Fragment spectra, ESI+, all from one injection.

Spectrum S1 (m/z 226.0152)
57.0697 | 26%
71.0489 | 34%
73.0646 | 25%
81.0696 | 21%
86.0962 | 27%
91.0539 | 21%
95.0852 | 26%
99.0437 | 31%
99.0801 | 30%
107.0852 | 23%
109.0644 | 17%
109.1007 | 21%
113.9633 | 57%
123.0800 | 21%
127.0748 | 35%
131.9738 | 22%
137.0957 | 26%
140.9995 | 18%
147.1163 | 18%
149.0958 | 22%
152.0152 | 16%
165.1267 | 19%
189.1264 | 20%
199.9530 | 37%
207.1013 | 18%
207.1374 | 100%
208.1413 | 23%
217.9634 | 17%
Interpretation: Precursor loses C2H2O3 to 152.0152. Small ions: 99.0437 C5H7O2+, 91.0539 C7H7+. Eluted at 675 s.

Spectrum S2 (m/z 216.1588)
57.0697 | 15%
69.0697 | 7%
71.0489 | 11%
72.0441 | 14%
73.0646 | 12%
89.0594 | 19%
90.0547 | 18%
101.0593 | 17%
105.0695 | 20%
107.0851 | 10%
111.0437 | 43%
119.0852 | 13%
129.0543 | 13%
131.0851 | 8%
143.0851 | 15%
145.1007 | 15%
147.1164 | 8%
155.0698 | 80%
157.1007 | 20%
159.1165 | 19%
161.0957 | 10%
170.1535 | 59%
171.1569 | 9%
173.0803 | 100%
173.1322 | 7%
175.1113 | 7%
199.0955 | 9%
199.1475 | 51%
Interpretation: Ion C11H22NO3+, likely [M+H]+ of C11H21NO3; structure open. Eluted at 687 s.

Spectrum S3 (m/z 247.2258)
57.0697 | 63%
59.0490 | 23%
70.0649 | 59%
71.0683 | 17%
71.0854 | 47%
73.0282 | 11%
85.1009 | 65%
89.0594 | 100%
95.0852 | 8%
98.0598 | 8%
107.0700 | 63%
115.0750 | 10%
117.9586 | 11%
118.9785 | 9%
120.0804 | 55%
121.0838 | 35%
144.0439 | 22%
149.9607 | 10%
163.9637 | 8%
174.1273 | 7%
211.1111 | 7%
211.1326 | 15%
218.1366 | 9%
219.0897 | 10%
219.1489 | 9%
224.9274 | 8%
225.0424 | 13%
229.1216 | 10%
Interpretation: Small ions: 107.0700 C4H11O3+, 89.0594 C4H9O2+, 85.1009 C6H13+, 71.0854 C5H11+, 59.0490 C3H7O+, 57.0697 C4H9+. Eluted at 678 s.

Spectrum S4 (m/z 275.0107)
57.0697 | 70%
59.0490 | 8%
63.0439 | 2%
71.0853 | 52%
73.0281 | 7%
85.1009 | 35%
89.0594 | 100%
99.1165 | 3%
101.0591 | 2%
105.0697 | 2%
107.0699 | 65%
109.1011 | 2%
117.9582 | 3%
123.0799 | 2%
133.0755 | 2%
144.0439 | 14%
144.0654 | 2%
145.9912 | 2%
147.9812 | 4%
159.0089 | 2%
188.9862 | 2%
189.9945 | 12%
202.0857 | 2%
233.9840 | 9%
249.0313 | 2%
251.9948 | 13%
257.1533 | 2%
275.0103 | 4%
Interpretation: Small ions: 73.0281 C3H5O2+, 71.0853 C5H11+, 59.0490 C3H7O+, 57.0697 C4H9+. Eluted at 673 s.

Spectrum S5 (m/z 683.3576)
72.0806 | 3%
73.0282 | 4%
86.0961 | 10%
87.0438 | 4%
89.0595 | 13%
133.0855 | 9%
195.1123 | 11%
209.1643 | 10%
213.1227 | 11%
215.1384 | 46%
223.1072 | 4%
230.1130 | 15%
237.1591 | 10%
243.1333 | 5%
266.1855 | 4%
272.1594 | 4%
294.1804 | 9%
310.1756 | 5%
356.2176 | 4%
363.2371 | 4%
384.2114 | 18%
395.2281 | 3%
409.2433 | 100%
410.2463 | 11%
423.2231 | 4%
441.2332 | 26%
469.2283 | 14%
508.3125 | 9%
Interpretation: Small ions: 133.0855 C6H13O3+, 89.0595 C4H9O2+, 86.0961 C5H12N+. Eluted at 684 s.

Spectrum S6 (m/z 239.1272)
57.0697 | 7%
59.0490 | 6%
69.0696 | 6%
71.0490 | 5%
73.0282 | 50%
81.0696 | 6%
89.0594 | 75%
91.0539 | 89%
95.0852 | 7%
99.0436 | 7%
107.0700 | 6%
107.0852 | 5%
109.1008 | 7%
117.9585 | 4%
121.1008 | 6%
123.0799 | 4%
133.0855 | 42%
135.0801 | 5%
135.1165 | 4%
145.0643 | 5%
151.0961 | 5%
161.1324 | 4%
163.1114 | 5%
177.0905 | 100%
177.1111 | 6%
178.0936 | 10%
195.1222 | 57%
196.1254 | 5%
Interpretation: Tentative composition C13H19O4+. Eluted at 678 s.
Assigned peaks: 57.0697 C4H9+; 59.0490 C3H7O+; 69.0696 C5H9+; 71.0490 C4H7O+; 73.0282 C3H5O2+; 81.0696 C6H9+; 89.0594 C4H9O2+; 91.0539 C7H7+; 95.0852 C7H11+; 99.0436 C5H7O2+; 107.0700 C4H11O3+; 107.0852 C8H11+; 109.1008 C8H13+; 121.1008 C9H13+; 123.0799 C8H11O+; 133.0855 C6H13O3+; 135.0801 C9H11O+; 135.1165 C10H15+; 145.0643 C10H9O+ loss of C3H10O3; 151.0961 C6H15O4+ loss of C7H4; 161.1324 C12H17+ loss of CH2O4; 163.1114 C11H15O+ loss of C2H4O3; 177.0905 C11H13O2+ loss of C2H6O2

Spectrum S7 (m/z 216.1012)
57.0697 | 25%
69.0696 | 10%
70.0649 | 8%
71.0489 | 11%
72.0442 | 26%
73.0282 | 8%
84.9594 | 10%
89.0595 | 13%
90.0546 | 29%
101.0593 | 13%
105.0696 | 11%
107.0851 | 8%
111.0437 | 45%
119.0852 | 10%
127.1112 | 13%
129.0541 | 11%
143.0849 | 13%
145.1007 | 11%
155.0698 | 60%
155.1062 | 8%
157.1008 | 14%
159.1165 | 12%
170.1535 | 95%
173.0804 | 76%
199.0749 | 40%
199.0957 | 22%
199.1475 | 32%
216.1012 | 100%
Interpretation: Ion C13H14NO2+, likely [M+H]+ of C13H13NO2; structure open. Eluted at 678 s.

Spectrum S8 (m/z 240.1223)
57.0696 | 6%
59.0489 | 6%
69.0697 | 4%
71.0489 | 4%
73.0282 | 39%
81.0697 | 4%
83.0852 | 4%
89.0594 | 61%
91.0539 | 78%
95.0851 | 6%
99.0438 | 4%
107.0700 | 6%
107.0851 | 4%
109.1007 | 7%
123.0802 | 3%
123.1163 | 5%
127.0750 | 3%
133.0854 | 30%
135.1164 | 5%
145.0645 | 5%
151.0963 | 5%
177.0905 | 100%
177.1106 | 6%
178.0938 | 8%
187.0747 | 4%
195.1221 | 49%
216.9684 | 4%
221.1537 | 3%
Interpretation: Tentative composition C12H18NO4+. Eluted at 679 s.
Assigned peaks: 57.0696 C4H9+; 59.0489 C3H7O+; 69.0697 C5H9+; 73.0282 C3H5O2+; 83.0852 C6H11+; 89.0594 C4H9O2+; 91.0539 C7H7+; 95.0851 C7H11+; 99.0438 C5H7O2+; 107.0700 C4H11O3+; 109.1007 C8H13+; 123.1163 C9H15+; 133.0854 C6H13O3+; 135.1164 C10H15+; 145.0645 C10H9O+ loss of C2H9NO3; 151.0963 C6H15O4+ loss of C6H3N; 177.0905 C11H13O2+ loss of CH5NO2; 187.0747 C12H11O2+ loss of 2 H2O + NH3

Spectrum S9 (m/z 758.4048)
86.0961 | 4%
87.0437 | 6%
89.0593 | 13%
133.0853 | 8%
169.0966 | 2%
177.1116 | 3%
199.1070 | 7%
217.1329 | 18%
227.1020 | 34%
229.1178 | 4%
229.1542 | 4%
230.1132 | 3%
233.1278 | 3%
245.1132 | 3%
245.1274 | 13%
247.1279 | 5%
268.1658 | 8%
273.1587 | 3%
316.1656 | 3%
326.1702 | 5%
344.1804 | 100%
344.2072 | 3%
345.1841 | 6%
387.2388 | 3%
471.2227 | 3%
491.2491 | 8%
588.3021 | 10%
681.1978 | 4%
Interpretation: Ion C37H56N7O10+, likely [M+H]+ of C37H55N7O10; structure open. Likely class: Carboxylic acids and derivatives. Eluted at 681 s.
Possible structures for C37H55N7O10 [M+H]+ (probability): CC(NC(=O)C(N)C(C)C)C(=O)N1CCCC1C(=O)NC(Cc1ccccc1)C(=O)N1CCCC1C(=O)NC(CCC(=O)O)C(=O)NC(C(=O)O)C(C)C (in silico) (22%); not listed (78%)
Assigned peaks: 87.0437 C4H7O2+; 199.1070 C9H15N2O3+; 217.1329 C13H17N2O+; 227.1020 C10H15N2O4+; 229.1542 C11H21N2O3+; 245.1274 C14H17N2O2+; 247.1279 C10H19N2O5+; 344.1804 C15H26N3O6+; 491.2491 C24H35N4O7+

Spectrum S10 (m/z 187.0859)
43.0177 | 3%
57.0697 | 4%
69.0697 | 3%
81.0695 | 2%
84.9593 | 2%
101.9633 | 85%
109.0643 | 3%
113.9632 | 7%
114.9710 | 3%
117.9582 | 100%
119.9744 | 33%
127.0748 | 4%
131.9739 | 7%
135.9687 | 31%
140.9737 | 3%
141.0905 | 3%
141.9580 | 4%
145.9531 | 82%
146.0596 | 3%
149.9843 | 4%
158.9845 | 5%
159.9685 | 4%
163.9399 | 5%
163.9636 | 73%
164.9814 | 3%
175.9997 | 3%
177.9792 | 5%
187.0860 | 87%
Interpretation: Tentative composition C11H11N2O+. This spectrum alone may not be enough to confirm it. Some main peaks are unassigned, so the spectrum may be mixed. Eluted at 682 s.

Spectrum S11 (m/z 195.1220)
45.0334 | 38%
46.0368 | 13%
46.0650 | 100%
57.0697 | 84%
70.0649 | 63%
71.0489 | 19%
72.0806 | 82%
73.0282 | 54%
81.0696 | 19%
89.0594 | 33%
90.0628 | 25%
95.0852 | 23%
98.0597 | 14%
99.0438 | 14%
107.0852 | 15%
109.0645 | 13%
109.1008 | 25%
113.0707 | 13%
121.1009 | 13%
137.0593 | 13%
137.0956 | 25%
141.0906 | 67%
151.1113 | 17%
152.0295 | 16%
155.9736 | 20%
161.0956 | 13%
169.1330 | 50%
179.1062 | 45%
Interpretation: Precursor loses 3 H2O to 141.0906. Small ions: 113.0707 C5H9N2O+, 98.0597 C5H8NO+, 89.0594 C4H9O2+, 72.0806 C4H10N+, 70.0649 C4H8N+, 57.0697 C4H9+, 46.0650 C2H8N+, 45.0334 C2H5O+. Eluted at 675 s.

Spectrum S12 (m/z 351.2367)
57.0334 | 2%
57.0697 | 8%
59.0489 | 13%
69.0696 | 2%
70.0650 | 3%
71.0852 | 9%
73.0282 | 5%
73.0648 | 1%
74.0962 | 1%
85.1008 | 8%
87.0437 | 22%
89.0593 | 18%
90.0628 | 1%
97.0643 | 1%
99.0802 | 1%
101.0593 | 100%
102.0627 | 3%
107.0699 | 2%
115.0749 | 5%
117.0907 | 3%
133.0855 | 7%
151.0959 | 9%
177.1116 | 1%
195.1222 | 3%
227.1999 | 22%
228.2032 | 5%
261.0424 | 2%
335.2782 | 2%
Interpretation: Ion C17H35O7+, likely [M+H]+ of C17H34O7; structure open. Eluted at 680 s.
Assigned peaks: 57.0697 C4H9+; 59.0489 C3H7O+; 71.0852 C5H11+; 73.0282 C3H5O2+; 85.1008 C6H13+; 87.0437 C4H7O2+; 89.0593 C4H9O2+; 101.0593 C5H9O2+; 115.0749 C6H11O2+; 133.0855 C6H13O3+; 151.0959 C6H15O4+; 227.1999 C14H27O2+

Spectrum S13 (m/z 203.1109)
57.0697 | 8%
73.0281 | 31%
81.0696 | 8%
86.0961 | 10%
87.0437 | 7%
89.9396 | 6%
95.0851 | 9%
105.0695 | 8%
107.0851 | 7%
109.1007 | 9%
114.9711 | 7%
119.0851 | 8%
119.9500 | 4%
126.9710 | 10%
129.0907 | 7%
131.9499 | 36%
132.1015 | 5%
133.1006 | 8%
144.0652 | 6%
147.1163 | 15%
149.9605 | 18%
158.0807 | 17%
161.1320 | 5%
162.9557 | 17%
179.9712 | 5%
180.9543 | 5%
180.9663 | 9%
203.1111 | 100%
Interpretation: Small ions: 129.0907 C7H13O2+, 109.1007 C8H13+, 95.0851 C7H11+, 87.0437 C4H7O2+, 81.0696 C6H9+, 73.0281 C3H5O2+, 57.0697 C4H9+. Eluted at 685 s.

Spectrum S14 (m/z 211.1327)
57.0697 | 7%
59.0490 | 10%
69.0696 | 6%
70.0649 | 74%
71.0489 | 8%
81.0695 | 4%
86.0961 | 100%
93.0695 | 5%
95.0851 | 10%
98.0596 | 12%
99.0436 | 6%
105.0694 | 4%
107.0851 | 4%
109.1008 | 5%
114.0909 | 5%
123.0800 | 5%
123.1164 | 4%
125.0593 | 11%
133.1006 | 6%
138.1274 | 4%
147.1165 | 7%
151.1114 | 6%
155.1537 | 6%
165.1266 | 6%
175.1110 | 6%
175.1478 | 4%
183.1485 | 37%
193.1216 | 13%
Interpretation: Precursor loses H2O to 193.1216. Small ions: 165.1266 C11H17O+, 151.1114 C10H15O+, 147.1165 C11H15+, 133.1006 C10H13+, 125.0593 C7H9O2+, 123.0800 C8H11O+, 109.1008 C8H13+, 99.0436 C5H7O2+, 95.0851 C7H11+, 86.0961 C5H12N+, 71.0489 C4H7O+, 69.0696 C5H9+, 59.0490 C3H7O+, 57.0697 C4H9+. Eluted at 681 s.

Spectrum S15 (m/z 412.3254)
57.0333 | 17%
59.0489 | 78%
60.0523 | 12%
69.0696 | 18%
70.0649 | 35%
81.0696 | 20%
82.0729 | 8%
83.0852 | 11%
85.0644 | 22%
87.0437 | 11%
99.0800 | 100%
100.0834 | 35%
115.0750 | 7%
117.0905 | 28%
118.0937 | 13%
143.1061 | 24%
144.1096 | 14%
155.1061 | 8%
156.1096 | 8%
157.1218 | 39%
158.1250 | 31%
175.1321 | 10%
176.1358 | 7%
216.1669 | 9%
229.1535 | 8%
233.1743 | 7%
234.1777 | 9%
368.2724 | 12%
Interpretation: Tentative composition C20H46NO7+. This scan alone may not settle the call. Eluted at 685 s.
Assigned peaks: 57.0333 C3H5O+; 59.0489 C3H7O+; 69.0696 C5H9+; 81.0696 C6H9+; 83.0852 C6H11+; 85.0644 C5H9O+; 87.0437 C4H7O2+; 99.0800 C6H11O+; 115.0750 C6H11O2+; 117.0905 C6H13O2+; 143.1061 C8H15O2+; 155.1061 C9H15O2+; 157.1218 C9H17O2+; 175.1321 C9H19O3+

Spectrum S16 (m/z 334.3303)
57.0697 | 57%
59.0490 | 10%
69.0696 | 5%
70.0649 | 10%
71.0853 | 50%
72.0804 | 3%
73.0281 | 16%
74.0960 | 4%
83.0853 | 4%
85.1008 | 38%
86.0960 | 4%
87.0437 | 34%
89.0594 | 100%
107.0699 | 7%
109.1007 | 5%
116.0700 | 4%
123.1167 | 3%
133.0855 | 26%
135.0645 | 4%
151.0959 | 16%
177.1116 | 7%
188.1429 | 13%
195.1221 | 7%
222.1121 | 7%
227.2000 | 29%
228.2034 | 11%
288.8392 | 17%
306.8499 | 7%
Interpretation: Ion C19H44NO3+, likely [M+NH4]+ of C19H40O3; structure open. Eluted at 686 s.
Possible structures for C19H40O3 [M+NH4]+ (probability): 2-(2-pentadecoxyethoxy)ethanol, CCCCCCCCCCCCCCCOCCOCCO (46%); not listed (54%)
Assigned peaks: 57.0697 C4H9+; 59.0490 C3H7O+; 69.0696 C5H9+; 71.0853 C5H11+; 73.0281 C3H5O2+; 83.0853 C6H11+; 85.1008 C6H13+; 87.0437 C4H7O2+; 107.0699 C4H11O3+; 109.1007 C8H13+

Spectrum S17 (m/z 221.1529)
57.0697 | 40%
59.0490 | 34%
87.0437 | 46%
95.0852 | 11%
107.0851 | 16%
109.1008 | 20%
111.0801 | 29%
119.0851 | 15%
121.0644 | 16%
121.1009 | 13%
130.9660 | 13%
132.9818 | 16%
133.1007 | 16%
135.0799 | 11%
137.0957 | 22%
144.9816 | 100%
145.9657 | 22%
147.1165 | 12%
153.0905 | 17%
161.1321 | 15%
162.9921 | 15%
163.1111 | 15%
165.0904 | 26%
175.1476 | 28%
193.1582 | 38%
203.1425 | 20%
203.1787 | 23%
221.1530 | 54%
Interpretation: Ion C14H21O2+, likely [M+H]+ of C14H20O2; structure open. Eluted at 676 s.
Assigned peaks: 57.0697 C4H9+; 59.0490 C3H7O+; 87.0437 C4H7O2+; 95.0852 C7H11+; 107.0851 C8H11+; 109.1008 C8H13+; 111.0801 C7H11O+; 119.0851 C9H11+; 121.0644 C8H9O+; 121.1009 C9H13+; 133.1007 C10H13+ loss of C4H8O2; 135.0799 C9H11O+ loss of C5H10O; 137.0957 C9H13O+ loss of C5H8O; 147.1165 C11H15+ loss of C3H6O2; 153.0905 C9H13O2+ loss of C5H8; 161.1321 C12H17+ loss of C2H4O2; 163.1111 C11H15O+ loss of C3H6O; 165.0904 C10H13O2+ loss of C4H8; 175.1476 C13H19+ loss of CH2O2; 193.1582 C13H21O+ loss of CO; 203.1425 C14H19O+ loss of H2O; 221.1530 C14H21O2+ (precursor)

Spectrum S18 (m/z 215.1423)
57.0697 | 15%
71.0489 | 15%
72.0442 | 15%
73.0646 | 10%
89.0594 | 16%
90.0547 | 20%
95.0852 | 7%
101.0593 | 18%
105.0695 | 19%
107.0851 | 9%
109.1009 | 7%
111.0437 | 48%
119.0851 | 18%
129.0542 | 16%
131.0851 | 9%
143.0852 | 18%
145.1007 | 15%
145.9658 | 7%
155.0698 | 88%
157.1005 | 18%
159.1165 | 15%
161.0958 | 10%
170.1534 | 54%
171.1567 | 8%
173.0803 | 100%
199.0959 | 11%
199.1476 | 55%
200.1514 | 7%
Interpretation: Tentative composition C15H19O+. This spectrum alone may not be enough to confirm it. Some main peaks are unassigned, so the spectrum may be mixed. Eluted at 685 s.

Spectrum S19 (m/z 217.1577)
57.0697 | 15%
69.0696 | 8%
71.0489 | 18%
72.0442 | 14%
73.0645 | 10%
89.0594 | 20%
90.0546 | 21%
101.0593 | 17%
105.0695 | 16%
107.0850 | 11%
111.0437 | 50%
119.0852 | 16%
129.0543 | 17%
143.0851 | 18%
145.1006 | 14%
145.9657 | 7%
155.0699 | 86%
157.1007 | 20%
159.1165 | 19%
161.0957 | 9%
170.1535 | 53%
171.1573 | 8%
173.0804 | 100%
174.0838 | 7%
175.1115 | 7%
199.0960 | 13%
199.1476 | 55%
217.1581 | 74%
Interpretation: Tentative composition C15H21O+. Eluted at 686 s.

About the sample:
Organism: Archangium primigenium
Mass spectrometer: Orbitrap Fusion
Method: Orbitrap Fusion
Title: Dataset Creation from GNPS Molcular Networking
